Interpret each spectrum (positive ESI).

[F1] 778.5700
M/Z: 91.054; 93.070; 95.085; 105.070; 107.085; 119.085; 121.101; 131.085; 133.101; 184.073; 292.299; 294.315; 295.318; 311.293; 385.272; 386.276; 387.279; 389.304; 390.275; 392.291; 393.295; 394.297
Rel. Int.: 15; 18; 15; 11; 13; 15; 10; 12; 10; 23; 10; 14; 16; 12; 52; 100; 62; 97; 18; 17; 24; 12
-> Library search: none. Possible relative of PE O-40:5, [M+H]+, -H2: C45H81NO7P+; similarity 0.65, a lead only. Formula: undetermined. By mass alone: 133.101 C10H13+, 131.085 C10H11+, 121.101 C9H13+, 119.085 C9H11+, 107.085 C8H11+, 105.070 C8H9+, 95.085 C7H11+, 93.070 C7H9+, 91.054 C7H7+. Observed at 57.9 min.

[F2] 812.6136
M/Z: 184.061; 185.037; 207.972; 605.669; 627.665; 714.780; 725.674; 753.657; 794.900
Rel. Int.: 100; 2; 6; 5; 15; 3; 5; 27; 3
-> Probably PC 38:3, C46H86NO8P, as [M+H]+. This scan alone may not settle the call. Observed at 58.0 min.
Peak formulas, by exact mass: m/z 184.061 C8H10NO4+

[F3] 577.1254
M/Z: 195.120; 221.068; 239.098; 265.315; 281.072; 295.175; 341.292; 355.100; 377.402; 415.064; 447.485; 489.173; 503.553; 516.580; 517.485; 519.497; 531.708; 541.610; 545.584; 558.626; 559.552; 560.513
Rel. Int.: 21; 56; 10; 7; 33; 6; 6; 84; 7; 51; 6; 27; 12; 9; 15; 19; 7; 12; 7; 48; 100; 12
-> Likely siloxane background ion. This scan alone may not settle the call. Observed at 58.1 min.

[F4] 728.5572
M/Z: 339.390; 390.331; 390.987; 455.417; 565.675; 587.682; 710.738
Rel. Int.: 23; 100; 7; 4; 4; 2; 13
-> Ion formula probably C41H79NO7P+. This scan alone may not settle the call. Observed at 58.1 min.

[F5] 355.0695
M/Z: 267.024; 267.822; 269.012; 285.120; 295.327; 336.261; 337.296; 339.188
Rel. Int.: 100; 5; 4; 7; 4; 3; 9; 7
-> Likely siloxane background ion. This scan alone may not settle the call. Observed at 58.3 min.

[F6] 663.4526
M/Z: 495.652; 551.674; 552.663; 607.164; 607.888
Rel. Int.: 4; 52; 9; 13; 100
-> Ion formula C42H64O4P+; adduct and structure open. This scan alone may not settle the call. Some main peaks are unassigned, so the spectrum may be mixed. Observed at 58.3 min.

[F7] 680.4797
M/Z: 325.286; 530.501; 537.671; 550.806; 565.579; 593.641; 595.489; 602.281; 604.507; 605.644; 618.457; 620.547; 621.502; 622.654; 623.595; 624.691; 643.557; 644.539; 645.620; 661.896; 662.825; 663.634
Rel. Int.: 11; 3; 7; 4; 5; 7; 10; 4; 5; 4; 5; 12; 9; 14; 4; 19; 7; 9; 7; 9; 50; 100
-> Ion formula probably C42H67NO4P+. Another ion of the same compound would help confirm this. Some main peaks are unassigned, so the spectrum may be mixed. Observed at 58.3 min.

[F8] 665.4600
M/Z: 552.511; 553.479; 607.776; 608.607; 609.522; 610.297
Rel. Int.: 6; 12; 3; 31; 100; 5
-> Ion formula probably C42H64O4P+. The selected precursor is its M+2 isotope peak. Observed at 58.4 min.

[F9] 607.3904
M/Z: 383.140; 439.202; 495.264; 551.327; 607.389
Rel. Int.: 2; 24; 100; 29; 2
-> Ion C38H56O4P+, likely [M+H]+ of C38H55O4P; structure open. Likely class: Organic phosphoric acids and derivatives. Observed at 58.4 min.
Peak formulas, by exact mass: m/z 439.202 C26H32O4P+; m/z 495.264 C30H40O4P+; m/z 551.327 C34H48O4P+ loss of C4H8; m/z 607.389 C38H56O4P+ (precursor)
Chance of each structure for C38H55O4P [M+H]+: CC(C)(C)c1ccc(OP(=O)(Oc2ccc(C(C)(C)C)cc2C(C)(C)C)Oc2ccc(C(C)(C)C)cc2C(C)(C)C)cc1 (in silico) 0.16; (2-tert-butylphenyl) bis(2,4-ditert-butylphenyl) phosphate, CC(C)(C)c1ccc(OP(=O)(Oc2ccccc2C(C)(C)C)Oc2ccc(C(C)(C)C)cc2C(C)(C)C)c(C(C)(C)C)c1 0.04; not listed 0.80

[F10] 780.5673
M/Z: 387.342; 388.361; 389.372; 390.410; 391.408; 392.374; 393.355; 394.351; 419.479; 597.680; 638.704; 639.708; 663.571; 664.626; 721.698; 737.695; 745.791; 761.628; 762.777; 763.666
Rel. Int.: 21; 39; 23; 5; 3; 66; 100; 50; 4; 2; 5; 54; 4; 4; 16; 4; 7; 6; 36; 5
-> Ion formula probably C43H84KNO6P+. Another ion of the same compound would help confirm this. Observed at 58.5 min.

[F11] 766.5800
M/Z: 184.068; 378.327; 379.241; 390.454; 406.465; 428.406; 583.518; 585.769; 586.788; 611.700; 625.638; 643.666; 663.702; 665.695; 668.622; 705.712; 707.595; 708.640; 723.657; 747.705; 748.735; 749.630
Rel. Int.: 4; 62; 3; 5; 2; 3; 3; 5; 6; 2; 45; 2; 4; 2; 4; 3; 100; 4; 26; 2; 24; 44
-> Ion formula C44H81NO7P+; adduct and structure open. This scan alone may not settle the call. Some main peaks are unassigned, so the spectrum may be mixed. Observed at 58.7 min.

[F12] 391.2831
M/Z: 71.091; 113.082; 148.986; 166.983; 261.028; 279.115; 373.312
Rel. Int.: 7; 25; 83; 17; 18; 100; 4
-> Ion formula probably C24H39O4+. This scan alone may not settle the call. Some main peaks are unassigned, so the spectrum may be mixed. Observed at 58.9 min.

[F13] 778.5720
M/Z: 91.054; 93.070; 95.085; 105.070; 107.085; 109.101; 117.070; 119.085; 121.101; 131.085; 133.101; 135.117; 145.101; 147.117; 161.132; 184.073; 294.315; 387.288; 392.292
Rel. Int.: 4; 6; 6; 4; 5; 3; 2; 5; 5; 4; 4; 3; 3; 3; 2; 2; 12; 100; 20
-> Ion formula probably C45H81NO7P+. This scan alone may not settle the call. Observed at 58.9 min.
Peak formulas, by exact mass: m/z 93.070 C7H9+; m/z 95.085 C7H11+; m/z 105.070 C8H9+; m/z 107.085 C8H11+; m/z 119.085 C9H11+; m/z 121.101 C9H13+; m/z 133.101 C10H13+; m/z 294.315 C20H40N+; m/z 387.288 C25H39O3+

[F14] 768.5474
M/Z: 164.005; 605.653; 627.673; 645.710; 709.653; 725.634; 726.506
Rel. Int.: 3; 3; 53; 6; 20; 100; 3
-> Ion formula C41H80NNaO8P+; adduct and structure open. This scan alone may not settle the call. Some main peaks are unassigned, so the spectrum may be mixed. Observed at 59.0 min.

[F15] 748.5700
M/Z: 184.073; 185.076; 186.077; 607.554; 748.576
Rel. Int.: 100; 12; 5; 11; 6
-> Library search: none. Candidate ion formulas, none certain: C42H79NNaO8+, score 0.09. Losses from the precursor: C2H8NO4P to 607.554. Observed at 59.1 min.

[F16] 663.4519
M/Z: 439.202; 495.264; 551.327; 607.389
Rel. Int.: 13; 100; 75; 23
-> Likely Tris(2,4-di-tert-butylphenyl)phosphate, CC(C)(C)c1ccc(OP(=O)(Oc2ccc(C(C)(C)C)cc2C(C)(C)C)Oc2ccc(C(C)(C)C)cc2C(C)(C)C)c(C(C)(C)C)c1 or a close isomer (C42H63O4P, [M+H]+). Likely class: Organic phosphoric acids and derivatives. Observed at 59.3 min.
Peak formulas, by exact mass: m/z 439.202 C26H32O4P+; m/z 495.264 C30H40O4P+; m/z 551.327 C34H48O4P+; m/z 607.389 C38H56O4P+ loss of C4H8
Chance of each structure for C42H63O4P [M+H]+: Tris(2,4-di-tert-butylphenyl)phosphate, CC(C)(C)c1ccc(OP(=O)(Oc2ccc(C(C)(C)C)cc2C(C)(C)C)Oc2ccc(C(C)(C)C)cc2C(C)(C)C)c(C(C)(C)C)c1 0.40; tris(3,5-ditert-butylphenyl) phosphate, CC(C)(C)c1cc(OP(=O)(Oc2cc(C(C)(C)C)cc(C(C)(C)C)c2)Oc2cc(C(C)(C)C)cc(C(C)(C)C)c2)cc(C(C)(C)C)c1 0.04; not listed 0.56

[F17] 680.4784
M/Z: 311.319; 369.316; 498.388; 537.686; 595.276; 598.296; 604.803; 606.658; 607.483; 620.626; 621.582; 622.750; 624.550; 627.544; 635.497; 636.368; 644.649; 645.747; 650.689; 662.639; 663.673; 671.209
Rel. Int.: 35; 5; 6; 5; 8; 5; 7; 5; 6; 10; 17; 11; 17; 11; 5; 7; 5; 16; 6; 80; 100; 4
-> Ion formula probably C42H67NO4P+. Another ion of the same compound would help confirm this. Some main peaks are unassigned, so the spectrum may be mixed. Observed at 59.4 min.

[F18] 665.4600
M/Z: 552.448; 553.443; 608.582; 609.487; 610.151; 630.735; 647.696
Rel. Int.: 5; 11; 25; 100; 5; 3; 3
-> Ion formula probably C42H64O4P+. The selected precursor is its M+2 isotope peak. Observed at 59.4 min.

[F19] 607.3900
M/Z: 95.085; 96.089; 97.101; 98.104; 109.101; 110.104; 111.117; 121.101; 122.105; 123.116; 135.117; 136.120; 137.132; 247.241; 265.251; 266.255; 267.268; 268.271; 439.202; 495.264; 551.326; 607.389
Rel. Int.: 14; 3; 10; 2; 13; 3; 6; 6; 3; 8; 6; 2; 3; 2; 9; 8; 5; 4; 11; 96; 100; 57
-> Ion C38H56O4P+, likely [M+H]+ of C38H55O4P; structure open. Observed at 59.5 min.
Peak formulas, by exact mass: m/z 95.085 C7H11+; m/z 97.101 C7H13+; m/z 109.101 C8H13+; m/z 111.117 C8H15+; m/z 121.101 C9H13+; m/z 123.116 C9H15+; m/z 135.117 C10H15+; m/z 265.251 C18H33O+; m/z 267.268 C18H35O+; m/z 439.202 C26H32O4P+; m/z 495.264 C30H40O4P+; m/z 551.326 C34H48O4P+ loss of C4H8; m/z 607.389 C38H56O4P+ (precursor)
Chance of each structure for C38H55O4P [M+H]+: CC(C)(C)c1ccc(OP(=O)(Oc2ccc(C(C)(C)C)cc2C(C)(C)C)Oc2ccc(C(C)(C)C)cc2C(C)(C)C)cc1 (in silico) 0.15; (2-tert-butylphenyl) bis(2,4-ditert-butylphenyl) phosphate, CC(C)(C)c1ccc(OP(=O)(Oc2ccccc2C(C)(C)C)Oc2ccc(C(C)(C)C)cc2C(C)(C)C)c(C(C)(C)C)c1 0.06; not listed 0.79

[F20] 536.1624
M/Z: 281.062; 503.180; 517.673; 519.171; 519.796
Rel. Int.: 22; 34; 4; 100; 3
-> Likely siloxane background ion. This scan alone may not settle the call. Observed at 59.8 min.

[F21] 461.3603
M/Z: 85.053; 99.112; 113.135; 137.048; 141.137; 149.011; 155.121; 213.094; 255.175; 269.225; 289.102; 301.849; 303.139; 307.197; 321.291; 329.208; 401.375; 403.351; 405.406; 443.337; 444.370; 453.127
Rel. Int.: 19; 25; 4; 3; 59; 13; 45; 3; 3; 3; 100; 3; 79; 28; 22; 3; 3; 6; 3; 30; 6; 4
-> Ion formula probably C29H49O4+. This scan alone may not settle the call. Some main peaks are unassigned, so the spectrum may be mixed. Observed at 59.9 min.

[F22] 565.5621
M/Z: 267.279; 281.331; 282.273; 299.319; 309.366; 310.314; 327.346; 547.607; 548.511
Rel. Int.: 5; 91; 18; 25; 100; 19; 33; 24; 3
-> Ion formula C36H73N2O2+; adduct and structure open. This scan alone may not settle the call. Some main peaks are unassigned, so the spectrum may be mixed. Observed at 60.1 min.

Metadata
Source: Homo sapiens
MS platform: LTQ Orbitrap Velos
Preparation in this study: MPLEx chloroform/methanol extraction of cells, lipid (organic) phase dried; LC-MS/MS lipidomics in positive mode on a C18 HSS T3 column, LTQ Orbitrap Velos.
Treatment: icMERS-CoV infection
Method: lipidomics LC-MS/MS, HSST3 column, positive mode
Material: primary lung fibroblasts
Time: 36 h
Study: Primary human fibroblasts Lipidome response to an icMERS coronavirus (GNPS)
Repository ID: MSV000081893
